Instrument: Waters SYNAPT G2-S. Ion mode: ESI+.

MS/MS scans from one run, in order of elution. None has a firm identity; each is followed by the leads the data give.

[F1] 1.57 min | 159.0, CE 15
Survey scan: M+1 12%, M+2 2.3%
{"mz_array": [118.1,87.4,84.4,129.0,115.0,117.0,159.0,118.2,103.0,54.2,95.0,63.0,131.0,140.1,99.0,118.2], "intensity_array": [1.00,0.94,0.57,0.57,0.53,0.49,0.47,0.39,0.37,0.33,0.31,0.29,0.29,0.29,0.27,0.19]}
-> Tentative composition C10H7O2+. This spectrum alone may not be enough to confirm it.

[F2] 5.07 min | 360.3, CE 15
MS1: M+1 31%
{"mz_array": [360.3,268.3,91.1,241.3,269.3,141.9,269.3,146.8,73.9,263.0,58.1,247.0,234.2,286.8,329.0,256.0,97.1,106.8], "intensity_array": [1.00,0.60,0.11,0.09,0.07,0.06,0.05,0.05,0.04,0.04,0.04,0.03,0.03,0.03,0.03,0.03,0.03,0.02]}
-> Tentative composition C21H46NO3+. This spectrum alone may not be enough to confirm it.

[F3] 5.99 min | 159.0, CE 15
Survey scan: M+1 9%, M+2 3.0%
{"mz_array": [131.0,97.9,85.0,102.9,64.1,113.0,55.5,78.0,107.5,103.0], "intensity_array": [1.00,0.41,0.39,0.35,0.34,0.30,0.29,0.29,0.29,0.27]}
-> Tentative composition C10H7O2+. This spectrum alone may not be enough to confirm it.

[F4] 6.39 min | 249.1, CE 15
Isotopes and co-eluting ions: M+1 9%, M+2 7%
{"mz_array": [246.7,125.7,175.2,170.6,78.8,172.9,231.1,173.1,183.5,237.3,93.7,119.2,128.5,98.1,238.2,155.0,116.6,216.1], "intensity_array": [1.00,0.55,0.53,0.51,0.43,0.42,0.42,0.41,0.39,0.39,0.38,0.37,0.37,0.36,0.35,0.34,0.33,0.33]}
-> Tentative composition C12H13N2O2S+. This spectrum alone may not be enough to confirm it.

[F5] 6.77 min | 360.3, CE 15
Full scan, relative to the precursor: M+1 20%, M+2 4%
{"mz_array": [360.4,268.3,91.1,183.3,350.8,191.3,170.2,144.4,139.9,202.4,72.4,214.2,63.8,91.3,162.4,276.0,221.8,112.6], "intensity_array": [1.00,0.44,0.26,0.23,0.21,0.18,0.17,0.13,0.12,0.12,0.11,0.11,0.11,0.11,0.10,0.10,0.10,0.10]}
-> Tentative composition C21H46NO3+. This spectrum alone may not be enough to confirm it.

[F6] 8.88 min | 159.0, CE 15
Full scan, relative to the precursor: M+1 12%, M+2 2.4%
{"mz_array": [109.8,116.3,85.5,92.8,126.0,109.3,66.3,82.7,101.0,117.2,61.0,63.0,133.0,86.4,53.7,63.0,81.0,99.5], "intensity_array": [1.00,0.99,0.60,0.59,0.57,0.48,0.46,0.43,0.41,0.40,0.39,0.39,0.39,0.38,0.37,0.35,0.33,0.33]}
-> Tentative composition C10H7O2+. This spectrum alone may not be enough to confirm it.

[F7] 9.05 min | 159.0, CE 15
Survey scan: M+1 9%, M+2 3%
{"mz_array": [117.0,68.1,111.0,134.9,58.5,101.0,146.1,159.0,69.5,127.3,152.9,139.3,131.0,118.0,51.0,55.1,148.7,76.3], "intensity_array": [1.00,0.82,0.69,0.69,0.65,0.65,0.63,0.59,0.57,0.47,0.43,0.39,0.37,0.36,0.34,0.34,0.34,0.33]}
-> Tentative composition C10H7O2+. This spectrum alone may not be enough to confirm it.

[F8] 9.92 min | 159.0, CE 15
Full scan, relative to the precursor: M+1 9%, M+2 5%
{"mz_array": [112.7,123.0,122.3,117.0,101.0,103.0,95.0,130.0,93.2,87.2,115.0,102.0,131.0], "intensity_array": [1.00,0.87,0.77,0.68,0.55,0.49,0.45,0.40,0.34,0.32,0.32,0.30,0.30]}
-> Tentative composition C10H7O2+. This spectrum alone may not be enough to confirm it.

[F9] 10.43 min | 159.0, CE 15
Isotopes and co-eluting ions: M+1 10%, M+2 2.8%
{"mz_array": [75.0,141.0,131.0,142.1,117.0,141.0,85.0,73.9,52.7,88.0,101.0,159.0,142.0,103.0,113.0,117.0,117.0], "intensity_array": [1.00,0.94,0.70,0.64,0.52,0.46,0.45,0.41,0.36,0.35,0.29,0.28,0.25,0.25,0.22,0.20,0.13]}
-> Tentative composition C10H7O2+. This spectrum alone may not be enough to confirm it.

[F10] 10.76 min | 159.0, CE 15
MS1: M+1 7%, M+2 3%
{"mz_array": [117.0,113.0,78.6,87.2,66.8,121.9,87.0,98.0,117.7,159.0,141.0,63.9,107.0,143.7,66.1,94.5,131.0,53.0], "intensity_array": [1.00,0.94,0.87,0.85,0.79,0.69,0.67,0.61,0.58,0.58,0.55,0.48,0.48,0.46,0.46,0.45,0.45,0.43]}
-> Tentative composition C10H7O2+. This spectrum alone may not be enough to confirm it.

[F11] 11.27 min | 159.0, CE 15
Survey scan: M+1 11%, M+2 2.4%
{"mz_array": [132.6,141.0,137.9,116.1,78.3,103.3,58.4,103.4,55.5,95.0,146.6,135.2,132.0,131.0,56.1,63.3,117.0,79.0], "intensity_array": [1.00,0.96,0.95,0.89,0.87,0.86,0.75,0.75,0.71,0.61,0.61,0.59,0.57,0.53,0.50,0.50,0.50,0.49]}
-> Tentative composition C10H7O2+. This spectrum alone may not be enough to confirm it.

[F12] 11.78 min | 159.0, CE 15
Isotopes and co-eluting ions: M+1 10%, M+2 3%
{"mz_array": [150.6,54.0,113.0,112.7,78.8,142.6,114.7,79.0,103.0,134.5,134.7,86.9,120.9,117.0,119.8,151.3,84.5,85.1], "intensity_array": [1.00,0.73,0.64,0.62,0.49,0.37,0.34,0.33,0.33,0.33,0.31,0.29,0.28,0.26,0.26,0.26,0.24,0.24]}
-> Tentative composition C10H7O2+. This spectrum alone may not be enough to confirm it.

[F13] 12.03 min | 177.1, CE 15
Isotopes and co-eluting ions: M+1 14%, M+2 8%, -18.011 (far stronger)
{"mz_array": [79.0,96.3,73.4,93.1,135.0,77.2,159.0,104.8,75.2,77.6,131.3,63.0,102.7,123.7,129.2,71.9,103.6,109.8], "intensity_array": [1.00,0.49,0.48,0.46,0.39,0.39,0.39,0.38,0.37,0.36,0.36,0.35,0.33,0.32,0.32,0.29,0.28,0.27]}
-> Tentative composition C10H9O3+. This spectrum alone may not be enough to confirm it.

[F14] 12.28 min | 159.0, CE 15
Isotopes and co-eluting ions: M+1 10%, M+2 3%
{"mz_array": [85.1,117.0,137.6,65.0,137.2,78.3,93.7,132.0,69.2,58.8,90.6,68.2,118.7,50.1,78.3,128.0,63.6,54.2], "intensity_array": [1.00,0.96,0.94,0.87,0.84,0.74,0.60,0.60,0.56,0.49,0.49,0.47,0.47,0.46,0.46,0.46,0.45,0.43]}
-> Tentative composition C10H7O2+. This spectrum alone may not be enough to confirm it.

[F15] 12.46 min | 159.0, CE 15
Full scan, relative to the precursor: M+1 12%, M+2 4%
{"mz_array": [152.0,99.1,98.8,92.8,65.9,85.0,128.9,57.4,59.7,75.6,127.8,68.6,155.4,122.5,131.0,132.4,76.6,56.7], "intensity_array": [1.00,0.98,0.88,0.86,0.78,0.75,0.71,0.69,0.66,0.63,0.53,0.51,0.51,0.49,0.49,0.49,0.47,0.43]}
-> Tentative composition C10H7O2+. This spectrum alone may not be enough to confirm it.

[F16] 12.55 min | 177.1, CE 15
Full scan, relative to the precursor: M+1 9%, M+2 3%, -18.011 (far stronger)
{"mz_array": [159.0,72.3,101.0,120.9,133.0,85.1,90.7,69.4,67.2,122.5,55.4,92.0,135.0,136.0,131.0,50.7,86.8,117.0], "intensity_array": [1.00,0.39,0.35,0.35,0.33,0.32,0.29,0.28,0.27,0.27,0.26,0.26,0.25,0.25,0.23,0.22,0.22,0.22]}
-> Tentative composition C10H9O3+. This spectrum alone may not be enough to confirm it.

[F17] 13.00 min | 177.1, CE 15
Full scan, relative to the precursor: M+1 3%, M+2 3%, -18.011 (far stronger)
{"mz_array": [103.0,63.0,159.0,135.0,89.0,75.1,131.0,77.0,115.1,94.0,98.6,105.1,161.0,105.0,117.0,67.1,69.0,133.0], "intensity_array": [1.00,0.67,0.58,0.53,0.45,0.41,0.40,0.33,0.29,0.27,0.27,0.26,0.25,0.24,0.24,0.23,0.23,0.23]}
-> Tentative composition C10H9O3+. This spectrum alone may not be enough to confirm it.

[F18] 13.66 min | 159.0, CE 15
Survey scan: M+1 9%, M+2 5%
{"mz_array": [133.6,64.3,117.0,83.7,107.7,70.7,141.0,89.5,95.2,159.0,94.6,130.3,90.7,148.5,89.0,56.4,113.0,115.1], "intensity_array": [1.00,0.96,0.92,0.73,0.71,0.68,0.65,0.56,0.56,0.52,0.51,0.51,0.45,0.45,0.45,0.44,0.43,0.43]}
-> Tentative composition C10H7O2+. This spectrum alone may not be enough to confirm it.

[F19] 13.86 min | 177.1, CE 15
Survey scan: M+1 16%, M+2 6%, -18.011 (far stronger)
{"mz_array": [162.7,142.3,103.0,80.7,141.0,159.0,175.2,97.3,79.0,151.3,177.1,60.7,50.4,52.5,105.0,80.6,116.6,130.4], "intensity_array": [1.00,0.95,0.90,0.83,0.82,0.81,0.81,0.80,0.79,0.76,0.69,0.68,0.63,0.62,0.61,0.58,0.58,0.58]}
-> Tentative composition C10H9O3+. This spectrum alone may not be enough to confirm it.

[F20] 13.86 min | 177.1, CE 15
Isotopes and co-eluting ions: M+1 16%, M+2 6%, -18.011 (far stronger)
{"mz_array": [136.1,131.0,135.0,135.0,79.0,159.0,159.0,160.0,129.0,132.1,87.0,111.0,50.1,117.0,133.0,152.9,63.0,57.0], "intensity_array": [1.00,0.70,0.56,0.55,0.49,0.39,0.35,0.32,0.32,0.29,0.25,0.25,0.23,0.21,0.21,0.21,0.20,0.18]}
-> Tentative composition C10H9O3+. This spectrum alone may not be enough to confirm it.

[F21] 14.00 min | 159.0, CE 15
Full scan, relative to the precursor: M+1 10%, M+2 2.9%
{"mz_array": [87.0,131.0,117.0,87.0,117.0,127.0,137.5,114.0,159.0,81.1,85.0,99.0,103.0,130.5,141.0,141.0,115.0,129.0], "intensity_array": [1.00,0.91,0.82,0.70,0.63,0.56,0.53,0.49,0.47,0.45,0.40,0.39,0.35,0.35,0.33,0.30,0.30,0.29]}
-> Tentative composition C10H7O2+. This spectrum alone may not be enough to confirm it.

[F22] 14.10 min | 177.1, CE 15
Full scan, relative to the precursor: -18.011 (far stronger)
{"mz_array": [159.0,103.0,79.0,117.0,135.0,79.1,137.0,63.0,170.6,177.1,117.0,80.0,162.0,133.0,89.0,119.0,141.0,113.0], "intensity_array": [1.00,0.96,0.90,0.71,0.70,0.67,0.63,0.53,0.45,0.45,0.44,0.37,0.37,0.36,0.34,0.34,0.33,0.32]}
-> Tentative composition C10H9O3+. This spectrum alone may not be enough to confirm it.

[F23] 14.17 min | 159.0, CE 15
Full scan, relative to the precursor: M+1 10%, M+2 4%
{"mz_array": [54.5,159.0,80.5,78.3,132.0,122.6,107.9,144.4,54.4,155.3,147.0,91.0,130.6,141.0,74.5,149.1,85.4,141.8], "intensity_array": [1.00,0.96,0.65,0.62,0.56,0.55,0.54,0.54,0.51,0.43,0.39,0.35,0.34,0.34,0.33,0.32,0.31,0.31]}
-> Tentative composition C10H7O2+. This spectrum alone may not be enough to confirm it.

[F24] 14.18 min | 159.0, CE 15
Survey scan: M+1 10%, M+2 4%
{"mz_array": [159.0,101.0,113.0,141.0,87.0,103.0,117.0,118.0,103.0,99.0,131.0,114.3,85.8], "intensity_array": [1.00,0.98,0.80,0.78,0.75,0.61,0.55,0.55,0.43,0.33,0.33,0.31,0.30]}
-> Tentative composition C10H7O2+. This spectrum alone may not be enough to confirm it.

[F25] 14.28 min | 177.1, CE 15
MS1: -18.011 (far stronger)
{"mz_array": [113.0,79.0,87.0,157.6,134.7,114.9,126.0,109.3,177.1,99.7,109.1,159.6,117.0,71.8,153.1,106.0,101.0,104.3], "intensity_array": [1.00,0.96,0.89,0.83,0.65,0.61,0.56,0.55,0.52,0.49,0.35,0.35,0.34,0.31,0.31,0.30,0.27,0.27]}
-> Tentative composition C10H9O3+. This spectrum alone may not be enough to confirm it.
